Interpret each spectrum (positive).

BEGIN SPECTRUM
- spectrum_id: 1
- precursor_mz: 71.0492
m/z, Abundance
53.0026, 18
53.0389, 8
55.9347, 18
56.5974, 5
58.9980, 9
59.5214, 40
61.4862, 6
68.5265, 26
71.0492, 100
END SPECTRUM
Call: Tentative composition C4H7O+. Elutes at 3.1 min.

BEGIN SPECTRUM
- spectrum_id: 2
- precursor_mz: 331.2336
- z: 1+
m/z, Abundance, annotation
70.0651, 1, 
84.0806, 15, C5H10N+
86.0963, 25, C5H12N+
101.1074, 2, 
101.8733, 1, 
110.9726, 1, 
129.1022, 26, C6H13N2O+
130.0862, 40, C6H12NO2+
147.1127, 100, C6H15N2O2+
157.1335, 80, C8H17N2O+
185.1281, 17, C9H17N2O2+
218.1501, 6, C9H20N3O3+
237.8119, 1, 
238.2230, 1, 
242.1860, 2, 
244.9741, 1, 
250.8443, 1, 
260.1966, 12, C12H26N3O3+
296.1971, 1, 
331.2334, 96, C15H31N4O4+ precursor
END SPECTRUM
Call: Tentatively alanylisoleucyllysine, CCC(C)C(NC(=O)C(C)N)C(=O)NC(CCCCN)C(=O)O or a related isomer (C15H30N4O4, [M+H]+). Class: Polypeptides. Elutes at 3.1 min.
Structure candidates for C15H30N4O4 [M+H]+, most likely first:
- alanylisoleucyllysine, CCC(C)C(NC(=O)C(C)N)C(=O)NC(CCCCN)C(=O)O, p=8%
- alanylleucyllysine, CC(C)CC(NC(=O)C(C)N)C(=O)NC(CCCCN)C(=O)O, p=6%
- not listed, p=86%

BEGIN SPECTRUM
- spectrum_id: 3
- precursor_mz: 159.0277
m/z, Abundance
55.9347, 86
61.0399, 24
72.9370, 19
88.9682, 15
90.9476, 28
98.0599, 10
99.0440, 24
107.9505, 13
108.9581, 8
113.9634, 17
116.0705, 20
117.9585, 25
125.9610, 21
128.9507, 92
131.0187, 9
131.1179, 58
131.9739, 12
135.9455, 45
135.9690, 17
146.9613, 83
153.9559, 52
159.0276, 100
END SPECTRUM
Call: Likely inorganic or metal-containing ion. Elutes at 3.2 min.

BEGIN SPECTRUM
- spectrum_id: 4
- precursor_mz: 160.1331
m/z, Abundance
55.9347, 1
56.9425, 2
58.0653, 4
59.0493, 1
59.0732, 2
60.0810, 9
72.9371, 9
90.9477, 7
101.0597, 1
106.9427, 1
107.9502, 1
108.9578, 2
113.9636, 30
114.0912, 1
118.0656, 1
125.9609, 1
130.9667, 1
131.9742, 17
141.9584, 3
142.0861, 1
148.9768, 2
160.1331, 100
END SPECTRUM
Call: Tentative composition C8H18NO2+. Elutes at 3.2 min.

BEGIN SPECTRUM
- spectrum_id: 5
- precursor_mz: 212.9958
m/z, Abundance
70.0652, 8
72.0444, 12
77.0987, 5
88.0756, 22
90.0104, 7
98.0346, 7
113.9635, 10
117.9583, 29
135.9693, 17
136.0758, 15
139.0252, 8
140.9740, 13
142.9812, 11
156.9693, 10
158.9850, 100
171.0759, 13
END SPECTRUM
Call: Likely inorganic or metal-containing ion. Elutes at 3.2 min.

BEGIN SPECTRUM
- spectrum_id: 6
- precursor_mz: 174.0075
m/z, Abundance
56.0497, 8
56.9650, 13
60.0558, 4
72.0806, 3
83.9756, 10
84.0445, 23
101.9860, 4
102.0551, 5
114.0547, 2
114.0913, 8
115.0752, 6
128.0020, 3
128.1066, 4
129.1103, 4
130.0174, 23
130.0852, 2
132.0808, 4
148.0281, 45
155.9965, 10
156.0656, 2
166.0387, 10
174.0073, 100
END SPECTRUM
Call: Probably not a sample metabolite as such: calcium adduct ion, CaC4H8NO4+. Elutes at 3.2 min.

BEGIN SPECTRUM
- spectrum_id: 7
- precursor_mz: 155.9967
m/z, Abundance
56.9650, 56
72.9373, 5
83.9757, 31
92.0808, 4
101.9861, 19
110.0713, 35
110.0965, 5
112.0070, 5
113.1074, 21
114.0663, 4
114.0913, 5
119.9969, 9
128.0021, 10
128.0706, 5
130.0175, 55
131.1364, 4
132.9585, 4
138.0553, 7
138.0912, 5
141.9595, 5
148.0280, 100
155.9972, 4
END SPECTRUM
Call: No confident match or formula. Elutes at 3.2 min.

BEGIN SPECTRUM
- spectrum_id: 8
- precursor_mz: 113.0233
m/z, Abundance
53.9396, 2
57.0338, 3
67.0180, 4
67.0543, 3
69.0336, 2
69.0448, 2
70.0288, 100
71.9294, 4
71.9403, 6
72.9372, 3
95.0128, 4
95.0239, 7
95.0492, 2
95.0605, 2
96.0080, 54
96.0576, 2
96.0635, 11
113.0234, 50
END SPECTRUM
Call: Ion formula C5H5O3+; adduct and structure open. A better scan would help confirm this. Elutes at 3.2 min.

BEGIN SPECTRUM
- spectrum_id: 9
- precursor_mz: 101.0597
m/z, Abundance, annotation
53.0390, 3, 
55.0182, 4, 
55.0546, 82, C4H7+
55.9347, 2, 
56.0499, 2, 
56.9651, 4, 
57.0702, 5, C4H9+
59.0495, 30, C3H7O+
59.9305, 18, 
59.9408, 5, 
69.0336, 9, C4H5O+
72.9373, 6, 
73.0284, 3, 
73.0396, 3, 
73.0648, 57, C4H9O+
83.0491, 6, C5H7O+
83.0855, 100, 
84.0446, 4, 
84.0809, 4, 
92.0347, 2, 
98.0073, 2, 
101.0597, 17, C5H9O2+ precursor
END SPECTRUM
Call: Likely formula C5H8O2 ([M+H]+, ion C5H9O2+). Elutes at 3.2 min.
Structure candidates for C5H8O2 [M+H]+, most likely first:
- Methyl methacrylate, C=C(C)C(=O)OC, p=26%
- Tiglic acid, CC=C(C)C(=O)O, p=5%
- not listed, p=69%

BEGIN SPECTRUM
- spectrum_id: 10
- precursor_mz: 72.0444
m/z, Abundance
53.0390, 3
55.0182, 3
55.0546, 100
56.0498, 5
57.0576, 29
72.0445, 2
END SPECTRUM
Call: Tentative composition C3H6NO+. Some main peaks are unassigned, so the spectrum may be mixed. Elutes at 3.2 min.

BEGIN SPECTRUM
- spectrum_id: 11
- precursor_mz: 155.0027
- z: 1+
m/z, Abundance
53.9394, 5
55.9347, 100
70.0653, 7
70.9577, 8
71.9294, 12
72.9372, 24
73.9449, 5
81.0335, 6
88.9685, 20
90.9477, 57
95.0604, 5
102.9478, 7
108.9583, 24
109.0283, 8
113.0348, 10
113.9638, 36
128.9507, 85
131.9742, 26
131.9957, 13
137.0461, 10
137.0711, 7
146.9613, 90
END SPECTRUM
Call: Likely inorganic or metal-containing ion. Elutes at 3.2 min.

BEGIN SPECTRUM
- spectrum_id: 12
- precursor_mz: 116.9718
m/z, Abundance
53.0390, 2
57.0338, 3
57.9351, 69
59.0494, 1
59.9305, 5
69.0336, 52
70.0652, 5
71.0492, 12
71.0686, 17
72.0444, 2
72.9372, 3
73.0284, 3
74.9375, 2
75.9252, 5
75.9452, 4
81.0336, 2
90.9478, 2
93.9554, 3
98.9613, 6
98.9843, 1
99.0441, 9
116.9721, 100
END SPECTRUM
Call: Likely inorganic or metal-containing ion. A better scan would help confirm this. Elutes at 3.2 min.

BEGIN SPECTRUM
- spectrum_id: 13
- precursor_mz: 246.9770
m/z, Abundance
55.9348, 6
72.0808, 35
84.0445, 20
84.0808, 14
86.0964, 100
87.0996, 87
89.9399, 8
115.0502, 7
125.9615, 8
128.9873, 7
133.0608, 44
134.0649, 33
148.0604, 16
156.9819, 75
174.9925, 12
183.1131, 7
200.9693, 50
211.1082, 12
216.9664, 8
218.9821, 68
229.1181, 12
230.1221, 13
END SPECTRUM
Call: Neutral losses: CO to 218.9821. Elutes at 3.2 min.

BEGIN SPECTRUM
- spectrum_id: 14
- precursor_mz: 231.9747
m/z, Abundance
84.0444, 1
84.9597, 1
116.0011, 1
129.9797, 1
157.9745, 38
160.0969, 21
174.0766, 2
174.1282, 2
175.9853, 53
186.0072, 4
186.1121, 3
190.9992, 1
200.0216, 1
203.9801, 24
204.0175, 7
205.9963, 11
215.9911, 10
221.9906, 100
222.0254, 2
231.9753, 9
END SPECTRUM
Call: Neutral losses: CO to 203.9801, C2H2O3 to 157.9745. Elutes at 3.2 min.

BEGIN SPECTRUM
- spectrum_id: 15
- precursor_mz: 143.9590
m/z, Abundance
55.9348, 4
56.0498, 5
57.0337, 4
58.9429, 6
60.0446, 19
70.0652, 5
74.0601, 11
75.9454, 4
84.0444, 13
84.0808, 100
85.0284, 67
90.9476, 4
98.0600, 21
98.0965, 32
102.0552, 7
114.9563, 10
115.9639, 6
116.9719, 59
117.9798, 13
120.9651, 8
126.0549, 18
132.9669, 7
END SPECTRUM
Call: Likely inorganic or metal-containing ion. A better scan would help confirm this. Elutes at 3.2 min.

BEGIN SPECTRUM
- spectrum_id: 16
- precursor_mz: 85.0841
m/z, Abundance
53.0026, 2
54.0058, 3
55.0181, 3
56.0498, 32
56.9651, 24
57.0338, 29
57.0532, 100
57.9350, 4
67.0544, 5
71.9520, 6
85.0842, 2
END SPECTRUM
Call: Ion formula C5H10N+; adduct and structure open. The selected precursor is its M+1 isotope peak. Elutes at 3.3 min.

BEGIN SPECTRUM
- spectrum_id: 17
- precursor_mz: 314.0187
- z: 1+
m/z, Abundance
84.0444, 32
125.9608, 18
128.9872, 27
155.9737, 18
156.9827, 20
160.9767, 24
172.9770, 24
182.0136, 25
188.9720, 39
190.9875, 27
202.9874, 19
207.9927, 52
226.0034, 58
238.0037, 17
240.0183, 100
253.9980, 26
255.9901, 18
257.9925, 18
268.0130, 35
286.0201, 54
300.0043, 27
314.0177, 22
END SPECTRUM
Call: Probably not a sample metabolite as such: iron adduct ion, FeC10H14N2O6+. Elutes at 3.3 min.

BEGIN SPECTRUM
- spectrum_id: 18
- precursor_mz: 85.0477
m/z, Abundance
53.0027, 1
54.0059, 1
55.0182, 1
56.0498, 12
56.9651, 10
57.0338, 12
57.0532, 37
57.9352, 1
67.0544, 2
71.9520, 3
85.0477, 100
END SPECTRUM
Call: Ion formula C4H6NO+; adduct and structure open. The selected precursor is its M+1 isotope peak. Elutes at 3.3 min.

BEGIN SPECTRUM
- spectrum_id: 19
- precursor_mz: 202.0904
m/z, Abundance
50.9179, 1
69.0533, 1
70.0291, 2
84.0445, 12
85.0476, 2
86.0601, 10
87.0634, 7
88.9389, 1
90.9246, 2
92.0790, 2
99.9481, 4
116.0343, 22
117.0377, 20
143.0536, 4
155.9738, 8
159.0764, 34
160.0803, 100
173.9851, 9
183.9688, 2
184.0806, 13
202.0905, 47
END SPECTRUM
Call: Ion formula C8H13N2O4+; adduct and structure open. The selected precursor is its M+1 isotope peak. Elutes at 3.3 min.

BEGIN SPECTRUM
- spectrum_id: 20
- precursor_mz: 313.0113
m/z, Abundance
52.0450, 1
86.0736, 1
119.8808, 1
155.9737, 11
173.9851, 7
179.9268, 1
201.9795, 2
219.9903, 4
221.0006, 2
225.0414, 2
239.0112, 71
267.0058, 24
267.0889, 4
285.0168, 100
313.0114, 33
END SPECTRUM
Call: Neutral losses: CO to 285.0168, CH2O2 to 267.0058, C2H2O3 to 239.0112. Elutes at 3.3 min.

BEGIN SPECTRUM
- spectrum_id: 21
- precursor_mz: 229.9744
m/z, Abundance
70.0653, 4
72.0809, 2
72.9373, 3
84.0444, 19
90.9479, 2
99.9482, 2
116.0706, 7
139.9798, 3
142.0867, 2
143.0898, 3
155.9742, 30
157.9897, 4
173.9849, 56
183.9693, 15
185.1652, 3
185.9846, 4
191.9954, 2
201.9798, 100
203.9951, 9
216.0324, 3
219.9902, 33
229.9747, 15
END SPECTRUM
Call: Likely inorganic or metal-containing ion. Elutes at 3.3 min.

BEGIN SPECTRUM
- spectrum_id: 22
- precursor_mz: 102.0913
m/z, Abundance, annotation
56.0498, 96, C3H6N+
56.9651, 7, 
57.0338, 4, 
57.0703, 3, 
58.0654, 13, C3H8N+
59.0493, 5, C3H7O+
60.0447, 49, C2H6NO+
61.0398, 3, 
67.0544, 4, C5H7+
74.0237, 5, 
74.0602, 11, C3H8NO+
74.0681, 5, 
74.0965, 8, C4H12N+
84.0444, 100, 
84.0806, 5, C5H10N+
84.0889, 5, 
85.0284, 20, 
85.0646, 5, C5H9O+
85.0887, 3, 
87.0678, 29, 
97.0075, 15, 
102.0914, 77, C5H12NO+ precursor
END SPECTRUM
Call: Ion formula C5H12NO+; adduct and structure open. Elutes at 3.3 min.

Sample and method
Organism: Homo sapiens
Sample metadata: material: vaginal fluid; method: LC-MS/MS positive, data-dependent MS2 setting IE1
Data set: Metabolomic Profiling of Biological Reference Materials using a Multi-Platform High Resolution Mass Spectrometric Approach
